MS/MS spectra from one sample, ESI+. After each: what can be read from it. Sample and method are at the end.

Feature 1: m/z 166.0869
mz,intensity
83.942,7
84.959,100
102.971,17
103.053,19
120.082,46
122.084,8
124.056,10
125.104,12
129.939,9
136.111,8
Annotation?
Composition C9H12NO2+; not identified further. A better scan would help confirm this. Much of the strong signal is not assigned to this ion. It comes off at 262 s.

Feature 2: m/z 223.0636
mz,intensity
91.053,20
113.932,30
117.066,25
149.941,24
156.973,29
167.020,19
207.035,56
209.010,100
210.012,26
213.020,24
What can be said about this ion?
Best ion formula, uncertain: C9H19S3+. A better scan would help confirm this. Much of the strong signal is not assigned to this ion. It comes off at 270 s.

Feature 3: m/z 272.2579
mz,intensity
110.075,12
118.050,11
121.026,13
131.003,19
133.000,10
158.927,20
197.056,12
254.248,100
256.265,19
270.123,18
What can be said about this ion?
Composition C16H34NO2+; not identified further. It comes off at 271 s.

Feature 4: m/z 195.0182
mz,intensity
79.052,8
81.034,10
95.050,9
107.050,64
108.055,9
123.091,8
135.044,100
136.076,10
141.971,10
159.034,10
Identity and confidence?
No confident formula. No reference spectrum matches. It comes off at 271 s.

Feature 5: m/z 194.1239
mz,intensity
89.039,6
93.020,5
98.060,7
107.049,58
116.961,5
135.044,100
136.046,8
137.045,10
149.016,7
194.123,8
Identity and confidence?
No confident formula. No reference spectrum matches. It comes off at 286 s.

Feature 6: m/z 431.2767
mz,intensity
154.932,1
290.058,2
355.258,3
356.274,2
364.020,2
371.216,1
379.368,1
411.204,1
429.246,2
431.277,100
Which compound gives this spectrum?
Composition C24H40NaO5+; not identified further. A better scan would help confirm this. It comes off at 289 s.

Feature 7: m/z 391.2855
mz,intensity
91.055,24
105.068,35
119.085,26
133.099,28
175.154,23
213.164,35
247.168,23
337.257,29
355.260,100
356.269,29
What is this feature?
Composition C24H39O4+; not identified further. It comes off at 289 s.

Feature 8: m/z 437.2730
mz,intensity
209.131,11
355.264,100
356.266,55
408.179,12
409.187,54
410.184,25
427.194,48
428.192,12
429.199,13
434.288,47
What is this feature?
Best ion formula, uncertain: C25H41O4S+. A better scan would help confirm this. Much of the strong signal is not assigned to this ion. It comes off at 294 s.

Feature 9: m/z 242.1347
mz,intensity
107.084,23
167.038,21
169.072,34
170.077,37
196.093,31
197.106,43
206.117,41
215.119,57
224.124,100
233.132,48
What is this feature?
Mass differences fit H2O to 224.124, C2H6O to 196.093. No confident formula. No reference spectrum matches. It comes off at 294 s.

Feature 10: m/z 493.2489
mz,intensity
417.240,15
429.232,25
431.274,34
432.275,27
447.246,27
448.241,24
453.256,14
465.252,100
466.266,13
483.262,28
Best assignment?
Mass differences fit CO to 465.252, CH2O2 + H2O to 429.232. No confident formula. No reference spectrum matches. It comes off at 296 s.

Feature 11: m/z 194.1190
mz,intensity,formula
98.057,7,
107.049,64,C7H7O+ (C4H9NO lost)
108.053,32,
134.943,9,
135.044,100,C8H7O2+ (C3H9N lost)
136.048,23,
137.005,10,
137.098,9,
158.942,7,
192.031,8,
What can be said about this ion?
Best ion formula, uncertain: C11H16NO2+. A better scan would help confirm this. Confidence 0.77. It comes off at 297 s.
Chance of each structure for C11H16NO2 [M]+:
- (4-carboxyphenyl)methyl-trimethylazanium, C[N+](C)(C)Cc1ccc(C(=O)O)cc1: 0.10
- none of these: 0.90

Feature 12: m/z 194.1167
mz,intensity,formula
83.074,6,
99.008,9,
100.932,8,
104.001,5,
107.049,68,C7H7O+ (C4H9NO lost)
109.052,6,
133.067,7,
135.043,100,C8H7O2+ (C3H9N lost)
136.047,13,
145.102,8,
Best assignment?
Composition C11H16NO2+; not identified further. A better scan would help confirm this. Confidence 0.97. It comes off at 298 s.

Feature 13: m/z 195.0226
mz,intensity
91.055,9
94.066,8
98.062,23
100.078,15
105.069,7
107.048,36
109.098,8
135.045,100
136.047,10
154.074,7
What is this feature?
Fragments with one fitting formula: 91.055 C7H7+. No confident formula. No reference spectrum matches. It comes off at 310 s.

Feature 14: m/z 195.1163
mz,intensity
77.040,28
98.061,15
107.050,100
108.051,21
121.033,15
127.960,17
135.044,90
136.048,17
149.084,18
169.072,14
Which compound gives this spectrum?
No confident formula. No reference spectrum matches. It comes off at 315 s.

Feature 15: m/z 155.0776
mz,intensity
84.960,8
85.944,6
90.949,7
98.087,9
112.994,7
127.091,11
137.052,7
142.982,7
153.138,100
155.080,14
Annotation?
No confident formula. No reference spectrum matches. It comes off at 325 s.

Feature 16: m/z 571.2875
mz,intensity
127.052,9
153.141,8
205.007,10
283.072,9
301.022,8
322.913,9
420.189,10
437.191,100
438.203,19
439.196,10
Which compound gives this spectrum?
Best ion formula, uncertain: C32H43O9+. A better scan would help confirm this. Much of the strong signal is not assigned to this ion. It comes off at 333 s.

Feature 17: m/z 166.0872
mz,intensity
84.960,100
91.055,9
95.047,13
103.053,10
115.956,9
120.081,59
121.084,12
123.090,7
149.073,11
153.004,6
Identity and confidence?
Best ion formula, uncertain: C9H12NO2+. A better scan would help confirm this. Much of the strong signal is not assigned to this ion. It comes off at 341 s.

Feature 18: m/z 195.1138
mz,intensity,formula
77.041,12,
98.991,9,
107.048,65,C7H7O+ (C3H8N2O lost)
108.053,13,
132.069,10,C8H8N2+•
135.044,100,C8H7O2+ (C2H8N2 lost)
149.012,8,
150.976,7,
154.071,7,
191.006,8,
What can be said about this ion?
Composition C10H15N2O2+; not identified further. A better scan would help confirm this. Confidence 0.95. It comes off at 342 s.
Chance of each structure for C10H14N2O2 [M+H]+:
- 4-[(2-aminoethylamino)methyl]benzoic acid, NCCNCc1ccc(C(=O)O)cc1: 0.09
- 2-aminoethyl 4-(aminomethyl)benzoate, NCCOC(=O)c1ccc(CN)cc1: 0.04
- none of these: 0.87

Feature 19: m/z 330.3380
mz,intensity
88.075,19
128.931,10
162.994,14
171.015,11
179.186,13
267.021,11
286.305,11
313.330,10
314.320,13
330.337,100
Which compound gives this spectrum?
Best ion formula, uncertain: C20H44NO2+. A better scan would help confirm this. It comes off at 345 s.

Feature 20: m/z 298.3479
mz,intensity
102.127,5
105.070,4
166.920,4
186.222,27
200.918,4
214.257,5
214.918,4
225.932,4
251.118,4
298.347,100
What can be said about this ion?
Best ion formula, uncertain: C20H44N+. It comes off at 349 s.

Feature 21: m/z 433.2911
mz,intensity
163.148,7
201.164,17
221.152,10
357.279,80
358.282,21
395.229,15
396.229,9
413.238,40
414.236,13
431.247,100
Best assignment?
Composition C24H42NaO5+; not identified further. This ion alone may not settle the call. Much of the strong signal is not assigned to this ion. It comes off at 358 s.

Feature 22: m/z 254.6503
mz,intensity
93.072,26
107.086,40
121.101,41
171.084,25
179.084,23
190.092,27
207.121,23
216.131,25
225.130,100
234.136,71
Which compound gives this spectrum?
No confident formula. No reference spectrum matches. It comes off at 358 s.

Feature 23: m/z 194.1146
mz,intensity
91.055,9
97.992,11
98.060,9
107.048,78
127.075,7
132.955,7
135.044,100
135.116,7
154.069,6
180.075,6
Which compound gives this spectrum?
Fragments with one fitting formula: 98.060 C5H8NO+. No confident formula. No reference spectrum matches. It comes off at 361 s.

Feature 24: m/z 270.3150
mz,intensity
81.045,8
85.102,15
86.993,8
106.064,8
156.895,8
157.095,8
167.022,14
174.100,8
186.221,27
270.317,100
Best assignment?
Composition C18H40N+; not identified further. It comes off at 367 s.

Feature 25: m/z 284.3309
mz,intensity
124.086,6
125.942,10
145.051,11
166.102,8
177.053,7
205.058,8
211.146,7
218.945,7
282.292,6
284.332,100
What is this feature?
Best ion formula, uncertain: C19H42N+. A better scan would help confirm this. It comes off at 369 s.

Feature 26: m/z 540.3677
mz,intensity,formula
109.103,22,
120.081,75,C8H10N+
149.058,18,
166.086,100,C9H12NO2+
167.089,20,
200.954,32,
211.147,25,C16H19+
215.179,21,C16H23+
339.266,56,C24H35O+
504.346,40,C33H46NO3+ (2 H2O lost)
Annotation?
Likely formula C33H49NO5 ([M+H]+, ion C33H50NO5+). Likely class: Steroids and steroid derivatives. Confidence 0.74. It comes off at 373 s.
Chance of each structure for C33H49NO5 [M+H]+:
- Phenylalanine conjugated chenodeoxycholic acid, CC(CCC(=O)NC(Cc1ccccc1)C(=O)O)C1CCC2C3C(O)CC4CC(O)CCC4(C)C3CCC12C: 0.16
- Phe-DCA, CC(CCC(=O)NC(Cc1ccccc1)C(=O)O)C1CCC2C3CCC4CC(O)CCC4(C)C3CC(O)C12C: 0.05
- none of these: 0.79

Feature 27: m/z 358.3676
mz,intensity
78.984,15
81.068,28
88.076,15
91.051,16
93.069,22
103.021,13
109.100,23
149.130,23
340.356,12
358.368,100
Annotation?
Best ion formula, uncertain: C22H48NO2+. It comes off at 375 s.

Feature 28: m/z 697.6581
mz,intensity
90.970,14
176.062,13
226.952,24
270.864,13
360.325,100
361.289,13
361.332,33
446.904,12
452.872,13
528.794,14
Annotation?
Composition C44H86N2NaO2+; not identified further. A better scan would help confirm this. It comes off at 386 s.

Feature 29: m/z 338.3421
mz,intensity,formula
81.070,62,C6H9+
83.085,87,C6H11+
93.070,59,C7H9+
95.085,57,C7H11+
97.101,100,C7H13+
100.075,44,C5H10NO+
111.081,49,C7H11O+
121.101,53,C9H13+
135.117,71,C10H15+
338.343,40,precursor
Best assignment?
Likely formula C22H43NO ([M+H]+, ion C22H44NO+). Likely class: Fatty Acyls. Confidence 0.96. It comes off at 387 s.

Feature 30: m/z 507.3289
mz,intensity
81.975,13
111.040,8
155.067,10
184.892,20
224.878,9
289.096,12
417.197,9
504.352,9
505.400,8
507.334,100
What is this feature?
Best ion formula, uncertain: C29H47O7+. A better scan would help confirm this. It comes off at 397 s.

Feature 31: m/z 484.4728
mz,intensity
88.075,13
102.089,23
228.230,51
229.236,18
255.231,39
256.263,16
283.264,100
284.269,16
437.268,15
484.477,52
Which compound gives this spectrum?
Fragments with one fitting formula: 88.075 C4H10NO+. No confident formula. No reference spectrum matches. It comes off at 398 s.

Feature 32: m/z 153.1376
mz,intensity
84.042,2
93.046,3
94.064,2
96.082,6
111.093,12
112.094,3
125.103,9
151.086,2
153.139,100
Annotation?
Composition C9H17N2+; not identified further. A better scan would help confirm this. It comes off at 401 s.

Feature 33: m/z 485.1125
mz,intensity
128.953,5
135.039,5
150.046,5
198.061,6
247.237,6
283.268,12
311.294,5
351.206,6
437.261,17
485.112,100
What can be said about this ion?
Best ion formula, uncertain: C23H21F3N2NaO3S+. This ion alone may not settle the call. It comes off at 409 s.

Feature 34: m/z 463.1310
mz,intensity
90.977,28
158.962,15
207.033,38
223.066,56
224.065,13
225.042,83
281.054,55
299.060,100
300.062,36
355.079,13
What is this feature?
No confident formula. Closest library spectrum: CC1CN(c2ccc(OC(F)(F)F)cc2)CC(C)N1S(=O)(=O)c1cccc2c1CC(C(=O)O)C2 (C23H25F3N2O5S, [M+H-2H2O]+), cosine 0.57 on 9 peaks; too weak to name it. It comes off at 410 s.

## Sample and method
Source given for the study: multiple bacteria species
MS platform: maXis
Sample: material: bacterial culture; time: 72 h anaerobic incubation; strain: Lachnospiraceae sp. 2_1_58FAA; medium: reinforced clostridial medium with bile salts; method: polar C18 reverse phase, positive ESI, maXis Q-ToF; extract: methanol
Data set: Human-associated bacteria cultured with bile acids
